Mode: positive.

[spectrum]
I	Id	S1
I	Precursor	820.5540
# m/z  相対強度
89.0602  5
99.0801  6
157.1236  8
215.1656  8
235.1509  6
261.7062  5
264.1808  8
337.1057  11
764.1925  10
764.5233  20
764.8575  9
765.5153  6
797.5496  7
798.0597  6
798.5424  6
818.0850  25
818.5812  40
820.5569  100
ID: Fragments with one fitting formula: 89.0602 C4H9O2+. No formula scored well. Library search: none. It comes off at 576 s.

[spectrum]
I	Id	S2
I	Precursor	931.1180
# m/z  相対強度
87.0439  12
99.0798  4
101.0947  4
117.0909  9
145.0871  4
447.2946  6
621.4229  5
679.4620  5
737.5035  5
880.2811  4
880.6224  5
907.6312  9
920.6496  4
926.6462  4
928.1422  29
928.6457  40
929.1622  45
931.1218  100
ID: Fragments with one fitting formula: 117.0909 C6H13O2+, 87.0439 C4H7O2+. No formula scored well. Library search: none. It comes off at 577 s.

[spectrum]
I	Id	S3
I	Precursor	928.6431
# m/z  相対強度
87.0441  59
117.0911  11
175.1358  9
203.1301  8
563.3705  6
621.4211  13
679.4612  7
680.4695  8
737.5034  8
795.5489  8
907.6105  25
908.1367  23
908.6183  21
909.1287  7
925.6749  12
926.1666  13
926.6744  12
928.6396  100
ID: Fragments with one fitting formula: 117.0911 C6H13O2+, 87.0441 C4H7O2+. No formula scored well. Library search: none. It comes off at 579 s.

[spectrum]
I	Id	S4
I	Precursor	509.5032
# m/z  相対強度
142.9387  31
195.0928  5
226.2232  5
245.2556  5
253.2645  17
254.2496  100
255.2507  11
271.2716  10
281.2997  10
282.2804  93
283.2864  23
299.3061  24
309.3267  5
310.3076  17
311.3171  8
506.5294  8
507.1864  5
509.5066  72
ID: The ion is C32H65N2O2+. It comes off at 580 s.

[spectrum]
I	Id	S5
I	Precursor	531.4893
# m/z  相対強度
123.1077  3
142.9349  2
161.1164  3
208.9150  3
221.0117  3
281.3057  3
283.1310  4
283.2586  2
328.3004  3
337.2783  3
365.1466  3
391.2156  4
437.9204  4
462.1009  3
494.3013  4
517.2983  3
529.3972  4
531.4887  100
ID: Ion formula probably C32H64N2NaO2+. This ion alone may not settle the call. It comes off at 581 s.

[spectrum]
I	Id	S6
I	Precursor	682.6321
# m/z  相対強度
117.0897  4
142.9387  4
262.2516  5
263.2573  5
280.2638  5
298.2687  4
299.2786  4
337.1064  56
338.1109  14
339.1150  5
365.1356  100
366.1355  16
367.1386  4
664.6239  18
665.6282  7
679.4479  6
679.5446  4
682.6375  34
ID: Ion formula probably C42H84NO5+. This scan alone may not settle the call. It comes off at 583 s.

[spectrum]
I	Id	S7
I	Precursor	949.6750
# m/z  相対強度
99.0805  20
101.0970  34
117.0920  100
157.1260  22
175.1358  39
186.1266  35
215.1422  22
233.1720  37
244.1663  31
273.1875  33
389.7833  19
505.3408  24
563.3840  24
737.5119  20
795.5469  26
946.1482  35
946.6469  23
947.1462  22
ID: Fragments with one fitting formula: 99.0805 C6H11O+. No formula scored well. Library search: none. It comes off at 585 s.

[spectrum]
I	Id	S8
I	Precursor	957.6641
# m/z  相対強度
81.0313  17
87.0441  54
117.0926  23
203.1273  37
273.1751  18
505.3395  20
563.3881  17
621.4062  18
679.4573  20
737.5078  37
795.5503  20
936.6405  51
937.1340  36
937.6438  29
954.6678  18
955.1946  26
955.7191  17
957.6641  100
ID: Fragments with one fitting formula: 87.0441 C4H7O2+. No formula scored well. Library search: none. It comes off at 589 s.

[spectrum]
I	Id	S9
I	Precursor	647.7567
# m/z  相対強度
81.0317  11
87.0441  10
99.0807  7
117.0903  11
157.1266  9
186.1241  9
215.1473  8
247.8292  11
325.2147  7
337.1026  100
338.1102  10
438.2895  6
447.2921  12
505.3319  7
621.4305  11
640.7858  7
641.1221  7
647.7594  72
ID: Fragments with one fitting formula: 99.0807 C6H11O+, 87.0441 C4H7O2+. No formula scored well. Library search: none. It comes off at 591 s.

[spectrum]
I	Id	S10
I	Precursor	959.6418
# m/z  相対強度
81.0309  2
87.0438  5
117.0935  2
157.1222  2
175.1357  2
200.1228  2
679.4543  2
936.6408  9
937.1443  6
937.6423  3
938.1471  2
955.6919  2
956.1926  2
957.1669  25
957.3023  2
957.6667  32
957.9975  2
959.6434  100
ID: Fragments with one fitting formula: 157.1222 C9H17O2+, 87.0438 C4H7O2+. No formula scored well. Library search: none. It comes off at 592 s.

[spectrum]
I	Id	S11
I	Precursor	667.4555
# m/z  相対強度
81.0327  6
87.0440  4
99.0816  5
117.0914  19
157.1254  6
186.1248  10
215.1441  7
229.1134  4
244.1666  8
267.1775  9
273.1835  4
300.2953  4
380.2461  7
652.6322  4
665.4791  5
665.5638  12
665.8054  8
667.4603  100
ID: Fragments with one fitting formula: 117.0914 C6H13O2+, 87.0440 C4H7O2+. No formula scored well. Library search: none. It comes off at 593 s.

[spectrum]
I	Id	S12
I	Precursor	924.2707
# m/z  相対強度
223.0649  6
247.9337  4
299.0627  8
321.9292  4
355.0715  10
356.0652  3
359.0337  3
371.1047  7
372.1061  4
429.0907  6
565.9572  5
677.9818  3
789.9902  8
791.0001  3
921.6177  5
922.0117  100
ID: Likely siloxane background ion. This scan alone may not settle the call. Estimated probability 0.93. It comes off at 594 s.

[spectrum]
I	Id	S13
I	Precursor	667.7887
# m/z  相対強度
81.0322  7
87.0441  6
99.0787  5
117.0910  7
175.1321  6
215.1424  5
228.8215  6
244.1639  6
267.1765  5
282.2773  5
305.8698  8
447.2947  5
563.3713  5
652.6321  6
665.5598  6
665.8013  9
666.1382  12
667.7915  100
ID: Likely inorganic or metal-containing ion. This scan alone may not settle the call. Estimated probability 0.77. It comes off at 594 s.

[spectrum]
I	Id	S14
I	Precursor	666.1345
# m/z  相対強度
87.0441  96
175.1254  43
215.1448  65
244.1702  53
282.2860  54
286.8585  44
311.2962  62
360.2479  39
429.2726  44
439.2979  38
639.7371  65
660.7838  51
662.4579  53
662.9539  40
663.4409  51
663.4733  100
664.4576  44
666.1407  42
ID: Ion formula probably C21H30N7O14P2+. This scan alone may not settle the call. Much of the strong signal is not assigned to this ion. It comes off at 594 s.

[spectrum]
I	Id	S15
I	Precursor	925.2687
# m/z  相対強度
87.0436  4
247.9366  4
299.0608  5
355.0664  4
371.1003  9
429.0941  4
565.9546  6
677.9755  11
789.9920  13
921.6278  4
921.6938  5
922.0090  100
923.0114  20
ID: Likely siloxane background ion. This scan alone may not settle the call. Estimated probability 0.93. It comes off at 595 s.

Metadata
Source: Homo sapiens
Mass spectrometer: maXis
Material: feces
Title: Danone fermentation study
